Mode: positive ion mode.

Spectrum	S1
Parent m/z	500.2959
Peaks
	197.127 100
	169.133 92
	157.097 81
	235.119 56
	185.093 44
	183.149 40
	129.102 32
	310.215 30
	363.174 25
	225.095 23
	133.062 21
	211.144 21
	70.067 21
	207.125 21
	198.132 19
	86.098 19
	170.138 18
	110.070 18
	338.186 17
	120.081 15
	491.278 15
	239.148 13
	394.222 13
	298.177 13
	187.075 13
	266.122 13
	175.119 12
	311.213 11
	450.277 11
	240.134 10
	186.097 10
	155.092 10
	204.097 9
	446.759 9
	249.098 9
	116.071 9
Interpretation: Fragments with one fitting formula: 155.092 C6H11N4O+, 120.081 C8H10N+, 116.071 C5H10NO2+. Retention 218 s.

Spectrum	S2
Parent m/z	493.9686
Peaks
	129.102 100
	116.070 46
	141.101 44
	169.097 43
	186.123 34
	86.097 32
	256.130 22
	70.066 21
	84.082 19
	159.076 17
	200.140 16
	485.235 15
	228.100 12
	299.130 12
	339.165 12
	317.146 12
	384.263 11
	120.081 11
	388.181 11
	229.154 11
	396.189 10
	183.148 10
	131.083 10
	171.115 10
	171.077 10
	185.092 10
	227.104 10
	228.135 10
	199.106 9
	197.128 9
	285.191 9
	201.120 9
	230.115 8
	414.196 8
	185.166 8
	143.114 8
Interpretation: Fragments with one fitting formula: 159.076 C6H11N2O3+, 120.081 C8H10N+, 116.070 C5H10NO2+, 86.097 C5H12N+. Commonly read as 86.097 (leucine or isoleucine immonium), though other structures fit. Retention 221 s.

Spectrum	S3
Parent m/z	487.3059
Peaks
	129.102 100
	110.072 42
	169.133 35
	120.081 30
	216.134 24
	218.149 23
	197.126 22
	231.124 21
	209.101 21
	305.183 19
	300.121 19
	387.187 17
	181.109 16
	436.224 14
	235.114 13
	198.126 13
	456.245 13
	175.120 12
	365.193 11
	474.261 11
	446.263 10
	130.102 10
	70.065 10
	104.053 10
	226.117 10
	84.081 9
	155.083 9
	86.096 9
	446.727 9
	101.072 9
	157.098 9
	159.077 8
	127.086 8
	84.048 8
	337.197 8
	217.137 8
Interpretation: Fragments with one fitting formula: 120.081 C8H10N+, 101.072 C4H9N2O+, 86.096 C5H12N+, 84.081 C5H10N+, 70.065 C4H8N+. Commonly read as 120.081 (phenylalanine immonium), though other structures fit. Retention 225 s.

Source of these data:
Source given for the study: food metagenome
Acquired on: maXis
Extract: ethanol-water (19:1)
Material: ground meat
Method: C18 RP-UHPLC, positive ESI, maXis Impact
Strain: organic, Sun Fed Ranch
Dataset: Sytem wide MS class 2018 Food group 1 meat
